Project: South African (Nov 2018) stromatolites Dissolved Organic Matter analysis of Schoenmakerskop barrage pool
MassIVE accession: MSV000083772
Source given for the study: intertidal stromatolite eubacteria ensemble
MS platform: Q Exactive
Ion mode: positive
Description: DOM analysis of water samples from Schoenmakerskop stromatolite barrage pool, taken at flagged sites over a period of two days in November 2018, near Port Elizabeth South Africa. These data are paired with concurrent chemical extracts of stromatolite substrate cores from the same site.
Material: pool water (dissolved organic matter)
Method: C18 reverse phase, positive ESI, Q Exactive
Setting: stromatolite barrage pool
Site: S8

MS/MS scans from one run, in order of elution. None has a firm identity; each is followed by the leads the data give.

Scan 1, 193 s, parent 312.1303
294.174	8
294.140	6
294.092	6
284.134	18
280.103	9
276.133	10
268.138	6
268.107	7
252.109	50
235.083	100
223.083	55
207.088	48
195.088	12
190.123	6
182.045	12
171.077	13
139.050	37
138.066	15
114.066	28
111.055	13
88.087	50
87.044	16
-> Losses from the precursor: CO to 284.134, C2H4O2 to 252.109. Candidate ion formulas, none certain: C12H18N5O5+ 0.75. Top candidate: [M+H]+ of C12H17N5O5. Under C12H18N5O5+: fragment formulas: 252.109 C10H14N5O3+, 235.083 C10H11N4O3+, 223.083 C9H11N4O3+, 207.088 C9H11N4O2+, 195.088 C8H11N4O2+, 182.045 C8H8NO4+, 171.077 C7H11N2O3+, 139.050 C6H7N2O2+, 138.066 C6H8N3O+, 114.066 C4H8N3O+, 111.055 C5H7N2O+, 88.087 C3H10N3+, 87.044 C4H7O2+. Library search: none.

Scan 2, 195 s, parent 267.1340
267.134	100	C13H19N2O4+ (precursor)
249.162	5
249.122	20
231.111	4
223.144	3	C12H19N2O2+ (loss of CO2)
221.131	6
221.044	3
219.114	5
205.098	5
203.119	9
189.102	44	C11H13N2O+ (loss of C2H6O3)
187.087	3	C11H11N2O+ (loss of C2H8O3)
181.061	7	C8H9N2O3+ (loss of C5H10O)
161.095	4	C11H13O+
147.080	3	C10H11O+
146.060	3	C9H8NO+
133.065	3	C9H9O+
124.075	3	C7H10NO+
116.070	3	C5H10NO2+
113.071	3	C5H9N2O+
105.070	3	C8H9+
89.060	3	C4H9O2+
-> Likely formula C13H18N2O4 ([M+H]+, ion C13H19N2O4+). Estimated probability 0.81.
Chance of each structure for C13H18N2O4 [M+H]+: COc1cc(OC)nc(C2CCCCC2C(=O)O)n1, p=29%; Atransfusarin, COC(=O)CNC(=O)c1ccc(CCC(C)O)cn1, p=11%; none of these, p=60%

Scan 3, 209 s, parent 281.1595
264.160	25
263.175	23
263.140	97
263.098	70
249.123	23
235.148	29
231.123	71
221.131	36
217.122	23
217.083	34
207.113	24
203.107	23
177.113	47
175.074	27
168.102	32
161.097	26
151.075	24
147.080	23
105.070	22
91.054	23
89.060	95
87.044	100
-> Low-mass fragments fit 168.102 C9H14NO2+, 89.060 C4H9O2+, 87.044 C4H7O2+. Possible markers: 89.060 (polyethylene glycol unit). No formula scored well. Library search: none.

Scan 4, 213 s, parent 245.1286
245.129	100	C14H17N2O2+ (precursor)
227.118	17	C14H15N2O+ (loss of H2O)
227.084	2
217.100	1
213.065	3
212.094	1
209.080	1
201.138	3	C13H17N2+ (loss of CO2)
199.125	3
184.100	2	C12H12N2+•
182.154	2
181.085	1
169.086	1
163.076	1	C10H11O2+ (loss of C4H6N2)
135.080	1
123.080	1
109.065	1	C7H9O+
107.085	1	C8H11+
86.096	15	C5H12N+
85.040	3	C3H5N2O+
84.081	4	C5H10N+
83.049	1	C5H7O+
-> The ion is C14H17N2O2+. This scan alone may not settle the call. Estimated probability 0.97.

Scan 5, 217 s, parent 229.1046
211.132	11
193.122	5
175.112	4
169.122	32
165.091	5
153.091	29	C9H13O2+ (loss of H5NaO3)
151.112	16
135.080	14
133.101	7
111.080	4	C7H11O+
109.065	28	C7H9O+
99.044	100	C5H7O2+
95.085	6	C7H11+
95.049	72	C6H7O+
93.070	6	C7H9+
-> Ion formula probably C9H18NaO5+. The call may need more than this one scan. Estimated probability 0.68.

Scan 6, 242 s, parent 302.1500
285.123	30	C16H17N2O3+ (loss of NH3)
284.090	7
267.123	10
256.096	21	C15H14NO3+ (loss of CH6N2)
249.113	6
239.070	100
232.133	12	C14H18NO2+ (loss of C2H2N2O)
221.117	5	C13H17O3+ (loss of C3H3N3)
211.076	12	C14H11O2+ (loss of C2H9N3O)
207.102	4	C12H15O3+ (loss of C4H5N3)
183.080	15	C13H11O+
170.060	13	C11H8NO+
159.092	47	C10H11N2+
144.081	6	C10H10N+
132.081	11	C9H10N+
130.065	5	C9H8N+
116.071	10	C5H10NO2+
114.055	10	C5H8NO2+
99.080	8	C6H11O+
86.097	4	C5H12N+
81.070	5	C6H9+
-> The ion is C16H20N3O3+. Likely class: Carboxylic acids and derivatives. Estimated probability 1.00.

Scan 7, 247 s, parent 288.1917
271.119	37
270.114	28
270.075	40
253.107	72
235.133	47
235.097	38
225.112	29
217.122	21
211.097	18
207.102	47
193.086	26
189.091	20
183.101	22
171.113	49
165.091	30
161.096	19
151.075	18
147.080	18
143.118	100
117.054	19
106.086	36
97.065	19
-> Low-mass fragments fit 171.113 C8H15N2O2+, 151.075 C9H11O2+, 143.118 C7H15N2O+, 117.054 C5H9O3+, 106.086 C4H12NO2+, 97.065 C6H9O+. No formula scored well. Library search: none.

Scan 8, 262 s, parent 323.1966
323.197	100	C17H27N2O4+ (precursor)
305.220	5
305.144	5
305.105	4
291.133	3
287.130	3
277.141	2
277.109	2
259.093	2
217.122	3	C14H17O2+
217.086	2
196.133	11	C11H18NO2+
189.090	2	C12H13O2+
178.122	3	C11H16NO+
161.096	2	C11H13O+
121.065	3	C8H9O+
109.065	3	C7H9O+
101.060	3	C5H9O2+
99.044	2	C5H7O2+
95.085	2	C7H11+
93.070	3	C7H9+
83.049	2	C5H7O+
-> [M+H-H2O]+ of C17H28N2O5; a weak lead is Perindoprilat, CCCC(NC(C)C(=O)N1C(C(=O)O)CC2CCCCC21)C(=O)O or something close to it. Another ion of the same compound would help confirm this. Estimated probability 0.51.

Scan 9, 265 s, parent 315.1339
315.134	100	C17H19N2O4+ (precursor)
297.124	14	C17H17N2O3+ (loss of H2O)
297.088	5
283.108	58	C16H15N2O3+ (loss of CH4O)
283.026	27
269.126	4
255.112	5	C15H15N2O2+ (loss of C2H4O2)
223.132	5
205.122	3	C13H17O2+
195.090	7
167.070	5	C9H11O3+
163.112	12	C11H15O+
163.075	3	C10H11O2+
151.076	3	C9H11O2+
135.080	3
127.086	10	C6H11N2O+
124.076	7	C7H10NO+
123.080	4
121.065	6	C8H9O+
99.044	4	C5H7O2+
95.049	5	C6H7O+
83.049	3	C5H7O+
-> Likely formula C17H18N2O4 ([M+H]+, ion C17H19N2O4+). Estimated probability 0.76.

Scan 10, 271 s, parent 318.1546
301.144	65
300.163	45
300.127	71
283.154	50
283.117	93	C14H19O6+ (loss of H2O + NH3)
273.123	34
272.150	71	C13H22NO5+ (loss of CH2O2)
265.143	42
265.108	45	C14H17O5+ (loss of 2 H2O + NH3)
255.124	29
237.112	41	C13H17O4+ (loss of CH7NO3)
212.128	99	C11H18NO3+
183.102	30	C10H15O3+
183.077	39
165.066	33
151.052	55
133.086	57
122.060	30
109.065	31	C7H9O+
107.026	100
89.060	93	C4H9O2+
86.096	67
-> The ion is C14H24NO7+. Estimated probability 0.94.

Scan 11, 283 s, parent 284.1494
267.158	21
267.123	89	C14H19O5+ (loss of NH3)
266.141	21
249.149	100
249.112	80	C14H17O4+ (loss of H2O + NH3)
231.138	80
231.102	51	C14H15O3+ (loss of 2 H2O + NH3)
224.127	26	C12H18NO3+ (loss of C2H4O2)
221.117	25	C13H17O3+ (loss of CH5NO2)
213.128	21
203.106	35	C13H15O2+ (loss of CH7NO3)
191.107	39	C12H15O2+ (loss of C2H7NO3)
189.127	50	C13H17O+ (loss of CH5NO4)
185.133	23
173.096	20	C12H13O+
171.117	26	C13H15+
164.092	38	C6H14NO4+
151.075	26	C9H11O2+
149.096	22	C10H13O+
125.023	20	C6H5O3+
121.028	30	C7H5O2+
99.044	37	C5H7O2+
-> The ion is C14H22NO5+. Estimated probability 1.00.

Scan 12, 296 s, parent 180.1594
163.133	47	C8H19O3+ (loss of NH3)
162.089	11
162.054	39
152.106	32
152.071	7
138.136	11
138.091	7
138.055	9
136.120	11
134.096	7
124.084	48
123.080	30
122.105	8
121.101	7
121.065	10
116.002	15
109.065	8
107.070	94	C4H11O3+ (loss of C4H11N)
101.096	48	C6H13O+ (loss of C2H9NO2)
97.991	18
89.060	100	C4H9O2+ (loss of C4H13NO)
83.086	13	C6H11+ (loss of C2H11NO3)
-> Ion formula probably C8H22NO3+. Estimated probability 0.87.

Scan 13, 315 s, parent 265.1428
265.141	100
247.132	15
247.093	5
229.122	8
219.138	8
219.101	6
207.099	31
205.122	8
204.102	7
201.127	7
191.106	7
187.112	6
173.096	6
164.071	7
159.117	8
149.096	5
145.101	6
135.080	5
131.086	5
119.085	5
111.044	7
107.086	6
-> Losses from the precursor: H2O to 247.132, 2 H2O to 229.122, CH2O2 to 219.138, C2H4O2 to 205.122. Low-mass fragments fit 159.117 C12H15+, 149.096 C10H13O+, 145.101 C11H13+, 131.086 C10H11+, 119.085 C9H11+, 111.044 C6H7O2+, 107.086 C8H11+. No formula scored well. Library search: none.

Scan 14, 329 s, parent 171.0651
171.065	100	C8H11O4+ (precursor)
156.093	6
156.042	7	C7H8O4+•
153.091	7
153.055	39	C8H9O3+ (loss of H2O)
143.070	7	C7H11O3+ (loss of CO)
139.039	11	C7H7O3+ (loss of CH4O)
127.112	7
125.096	12
125.060	8	C7H9O2+ (loss of CH2O2)
111.081	11
111.044	17	C6H7O2+ (loss of C2H4O2)
107.085	8
100.112	28
97.065	14	C6H9O+ (loss of C2H2O3)
95.085	8
93.070	7	C7H9+ (loss of CH2O4)
89.071	10
88.953	8
83.086	14	C6H11+ (loss of C2O4)
83.049	25	C5H7O+ (loss of C3H4O3)
80.026	7	C5H4O+•
-> Likely formula C8H10O4 ([M+H]+, ion C8H11O4+). Estimated probability 0.85.

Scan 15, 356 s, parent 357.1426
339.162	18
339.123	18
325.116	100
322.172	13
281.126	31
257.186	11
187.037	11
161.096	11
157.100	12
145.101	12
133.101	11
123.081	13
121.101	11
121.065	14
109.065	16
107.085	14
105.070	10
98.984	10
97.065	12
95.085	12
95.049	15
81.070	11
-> Losses from the precursor: CH4O to 325.116. Low-mass fragments fit 145.101 C11H13+, 121.065 C8H9O+, 109.065 C7H9O+, 107.085 C8H11+, 105.070 C8H9+, 97.065 C6H9O+, 95.085 C7H11+, 95.049 C6H7O+, 81.070 C6H9+. No formula scored well. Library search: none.

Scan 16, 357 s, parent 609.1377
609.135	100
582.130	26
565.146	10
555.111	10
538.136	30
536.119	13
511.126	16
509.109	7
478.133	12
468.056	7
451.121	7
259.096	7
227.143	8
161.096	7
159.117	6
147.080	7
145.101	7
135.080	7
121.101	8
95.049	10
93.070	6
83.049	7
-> Low-mass fragments fit 159.117 C12H15+, 145.101 C11H13+, 95.049 C6H7O+, 93.070 C7H9+, 83.049 C5H7O+. No formula scored well. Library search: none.

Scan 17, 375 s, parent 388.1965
388.195	28	C18H30NO8+ (precursor)
208.095	100
207.092	70
181.085	6
154.106	5
153.102	9
99.044	5	C5H7O2+
-> Ion formula probably C18H30NO8+. The call may need more than this one scan. Estimated probability 0.63.

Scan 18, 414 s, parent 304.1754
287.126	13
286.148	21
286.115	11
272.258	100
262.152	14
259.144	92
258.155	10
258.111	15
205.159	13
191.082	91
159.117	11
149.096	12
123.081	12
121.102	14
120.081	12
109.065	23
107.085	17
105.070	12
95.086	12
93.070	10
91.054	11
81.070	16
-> Ion formula probably C14H26NO6+. The call may need more than this one scan.

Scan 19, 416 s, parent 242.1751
230.113	81
224.163	18
224.126	49
210.121	31
207.138	17	C13H19O2+ (loss of H2O + NH3)
198.123	35
196.169	18	C12H22NO+ (loss of CH2O2)
181.122	100	C11H17O2+ (loss of C2H7NO)
178.094	10
163.112	27	C11H15O+ (loss of C2H9NO2)
156.064	15
150.100	17
149.096	11	C10H13O+ (loss of C3H11NO2)
145.101	14	C11H13+ (loss of C2H11NO3)
135.117	19	C10H15+
125.096	25	C8H13O+
125.060	11	C7H9O2+
123.080	12
121.101	15
111.044	55	C6H7O2+
109.065	13	C7H9O+
107.086	19	C8H11+
-> Ion formula probably C13H24NO3+. Another ion of the same compound would help confirm this. Estimated probability 0.55.

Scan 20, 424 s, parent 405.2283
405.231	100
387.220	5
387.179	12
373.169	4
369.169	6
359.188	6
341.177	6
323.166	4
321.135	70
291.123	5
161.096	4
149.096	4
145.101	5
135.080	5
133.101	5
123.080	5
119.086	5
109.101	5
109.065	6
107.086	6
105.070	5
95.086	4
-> Candidate ion formulas, none certain: C24H29N4O2+ 0.63. Top candidate: [M+H]+ of C24H28N4O2. Under C24H29N4O2+: fragment formulas: 341.177 C22H21N4+, 321.135 C18H17N4O2+, 291.123 C17H15N4O+, 161.096 C11H13O+, 149.096 C10H13O+, 145.101 C11H13+, 119.086 C9H11+, 109.101 C8H13+, 109.065 C7H9O+, 107.086 C8H11+, 105.070 C8H9+, 95.086 C7H11+. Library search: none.

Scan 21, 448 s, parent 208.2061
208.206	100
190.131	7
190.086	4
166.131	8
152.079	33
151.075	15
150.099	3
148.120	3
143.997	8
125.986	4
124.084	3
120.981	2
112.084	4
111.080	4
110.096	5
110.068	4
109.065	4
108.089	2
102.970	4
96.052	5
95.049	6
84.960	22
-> Low-mass fragments fit 110.096 C7H12N+. No formula scored well. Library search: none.

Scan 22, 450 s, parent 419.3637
419.365	100	C26H47N2O2+ (precursor)
401.195	10
355.192	8
201.160	17	C10H21N2O2+
199.180	42	C11H23N2O+
159.117	8	C12H15+
147.117	15	C11H15+
145.102	9	C11H13+
133.097	27
131.118	71	C6H15N2O+
121.101	11
119.086	13	C9H11+
114.091	62	C6H12NO+
111.081	7	C7H11O+
109.101	16	C8H13+
109.065	7	C7H9O+
107.086	19	C8H11+
105.070	11	C8H9+
95.086	15	C7H11+
95.049	7	C6H7O+
93.070	8	C7H9+
81.070	10	C6H9+
-> Likely formula C26H46N2O2 ([M+H]+, ion C26H47N2O2+). Estimated probability 0.84.
